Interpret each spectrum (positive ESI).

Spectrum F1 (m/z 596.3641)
strong (>30%): 58.0653 [C3H8N+] 86.0962 [C5H12N+] 114.0547 [C5H8NO2+] 157.0968 [C7H13N2O2+] 194.1172 [C11H16NO2+] 425.2372 [C20H33N4O6+] 465.2687 [C23H37N4O6+] 552.3383 [C27H46N5O7+ loss of C2H4O] 578.3536 [C29H48N5O7+ loss of H2O] 596.3651 [precursor]
[M+H]+ of C29H49N5O8; probably Destruxin F, CCC(C)C1NC(=O)C2CCCN2C(=O)C(CC(C)O)OC(=O)CCNC(=O)C(C)N(C)C(=O)C(C(C)C)N(C)C1=O or a near isomer. Class: Peptidomimetics. Retention 4.9 min.

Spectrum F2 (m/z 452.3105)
strong (>30%): 100.1118 [C6H14N+] 184.1328 [C10H18NO2+] 212.1276 [C11H18NO3+]
medium (5-30%): 70.0650 [C4H8N+] 452.3107 [precursor]
weak (<5%): 101.1151 185.1363 213.1310 297.2167 325.2112
Likely formula C24H41N3O5 ([M+H]+, ion C24H42N3O5+). Class: Peptidomimetics. Retention 4.9 min.

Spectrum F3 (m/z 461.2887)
strong (>30%): 85.0636 113.0594 [C6H9O2+] 313.2154 [C21H29O2+] 407.2567 [C27H35O3+ loss of 3 H2O] 425.2673 [C27H37O4+ loss of 2 H2O] 443.2779 [C27H39O5+ loss of H2O] 461.2898 [precursor]
medium (5-30%): 283.1689 [C19H23O2+] 295.2049 [C21H27O+] 385.2363 [C24H33O4+ loss of C3H8O2]
Likely formula C27H40O6 ([M+H]+, ion C27H41O6+). Retention 4.9 min.

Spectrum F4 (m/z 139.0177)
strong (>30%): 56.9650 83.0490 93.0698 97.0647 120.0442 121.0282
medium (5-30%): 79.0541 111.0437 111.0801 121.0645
Reads as calcium adduct ion (CaC4H7N2O+). A better scan would help confirm this. Retention 5.0 min.

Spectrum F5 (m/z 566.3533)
strong (>30%): 114.0547 [C5H8NO2+] 194.1172 [C11H16NO2+] 439.2903 [C22H39N4O5+] 467.2849 [C23H39N4O6+ loss of C5H9NO] 538.3587 [C27H48N5O6+ loss of CO] 566.3532 [precursor]
medium (5-30%): 58.0653 [C3H8N+] 157.0968 [C7H13N2O2+] 212.1276 [C11H18NO3+] 425.2746 [C21H37N4O5+]
Tentatively CCC1OC(=O)CCNC(=O)C(C)N(C)C(=O)C(C(C)C)N(C)C(=O)C(C(C)CC)NC(=O)C2CCCN2C1=O or a related isomer (C28H47N5O7, [M+H]+). Class: Peptidomimetics. Retention 5.0 min.

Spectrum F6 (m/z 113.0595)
strong (>30%): 69.0335 [C4H5O+ loss of C2H4O] 113.0595 [precursor]
medium (5-30%): 96.0806
weak (<5%): 67.0543 [C5H7+ loss of CH2O2] 68.0495 69.0699 [C5H9+ loss of CO2] 70.0286 70.0651 79.0541 95.0489
Tentatively (Hydroxyethyl)methacrylate, C=C(C)C(=O)OCCO (C6H10O3, [M+H-H2O]+). Retention 5.0 min.
Ranked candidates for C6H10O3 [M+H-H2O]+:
(Hydroxyethyl)methacrylate, C=C(C)C(=O)OCCO 0.67
not listed 0.33

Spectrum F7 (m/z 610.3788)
strong (>30%): 58.0653 [C3H8N+] 114.0547 [C5H8NO2+] 157.0968 [C7H13N2O2+] 175.1073 [C7H15N2O3+] 194.1171 [C11H16NO2+] 451.2903 [C23H39N4O5+] 479.2849 [C24H39N4O6+] 497.2957 [C24H41N4O7+] 592.3686 [C30H50N5O7+ loss of H2O] 610.3787 [precursor]
Tentatively Hydroxydestruxin B, CCC(C)C1NC(=O)C2CCCN2C(=O)C(CC(C)(C)O)OC(=O)CCNC(=O)C(C)N(C)C(=O)C(C(C)C)N(C)C1=O or a related isomer (C30H51N5O8, [M+H]+). Class: Peptidomimetics. Retention 5.0 min.

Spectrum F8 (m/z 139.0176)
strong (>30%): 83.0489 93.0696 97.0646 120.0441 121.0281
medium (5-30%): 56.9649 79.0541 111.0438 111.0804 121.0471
Reads as calcium adduct ion (CaC4H7N2O+). A better scan would help confirm this. Retention 5.1 min.

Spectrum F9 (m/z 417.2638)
strong (>30%): 58.0653 81.0697 [C6H9+] 93.0697 [C7H9+] 105.0697 [C8H9+] 107.0853 [C8H11+] 119.0852 [C9H11+] 134.0961 159.1164 [C12H15+] 161.1321 [C12H17+] 417.2617 [precursor]
Likely formula C25H36O5 ([M+H]+, ion C25H37O5+). Retention 5.2 min.

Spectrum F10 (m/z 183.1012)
strong (>30%): 183.1012 [precursor]
medium (5-30%): 111.0438 [C6H7O2+ loss of C4H8O] 113.9634 123.0437 [C7H7O2+ loss of C3H8O] 123.0801 [C8H11O+ loss of C2H4O2] 125.0594 [C7H9O2+ loss of C3H6O] 139.0751 [C8H11O2+ loss of C2H4O] 165.0906 [C10H13O2+ loss of H2O] 167.0699 [C9H11O3+ loss of CH4]
weak (<5%): 141.0542 [C7H9O3+ loss of C3H6]
Likely formula C10H14O3 ([M+H]+, ion C10H15O3+). Retention 5.2 min.

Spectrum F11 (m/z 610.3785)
strong (>30%): 58.0653 [C3H8N+] 100.1119 [C6H14N+] 114.0547 [C5H8NO2+] 157.0968 [C7H13N2O2+] 158.1006 183.1488 [C10H19N2O+] 194.1172 [C11H16NO2+] 271.1852 610.3735 [precursor]
medium (5-30%): 482.3226 [C25H44N3O6+]
[M+H]+ of C30H51N5O8; probably Destruxin C, CCC(C)C1NC(=O)C2CCCN2C(=O)C(CC(C)CO)OC(=O)CCNC(=O)C(C)N(C)C(=O)C(C(C)C)N(C)C1=O or a near isomer. Class: Peptidomimetics. Retention 5.2 min.

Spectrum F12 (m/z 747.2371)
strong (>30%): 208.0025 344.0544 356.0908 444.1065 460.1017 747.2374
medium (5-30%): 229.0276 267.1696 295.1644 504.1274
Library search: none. Candidate ion formulas, none certain: C38H39N2O14+, score 0.17. Retention 5.2 min.

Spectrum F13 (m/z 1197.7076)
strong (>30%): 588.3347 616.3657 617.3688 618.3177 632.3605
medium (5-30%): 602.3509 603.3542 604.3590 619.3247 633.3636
Ion formula probably C74H98N2NaO10+. This ion alone may not settle the call. Much of the strong signal is not assigned to this ion. Retention 5.3 min.

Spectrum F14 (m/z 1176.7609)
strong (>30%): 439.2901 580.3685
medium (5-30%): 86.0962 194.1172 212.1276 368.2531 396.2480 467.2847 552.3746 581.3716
Composition C58H102N11O14+; not identified further. This ion alone may not settle the call. Much of the strong signal is not assigned to this ion. Retention 5.4 min.

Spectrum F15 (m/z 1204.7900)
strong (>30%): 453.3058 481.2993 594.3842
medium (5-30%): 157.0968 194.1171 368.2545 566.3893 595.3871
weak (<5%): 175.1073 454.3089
Ion formula probably C60H106N11O14+. This ion alone may not settle the call. Much of the strong signal is not assigned to this ion. Retention 5.4 min.

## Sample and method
Species: Alternaria
MS platform: Q Exactive
Run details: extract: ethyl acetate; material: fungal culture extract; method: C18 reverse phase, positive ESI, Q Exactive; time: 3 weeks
Dataset: Chemical and Genetic Fungal Diversity
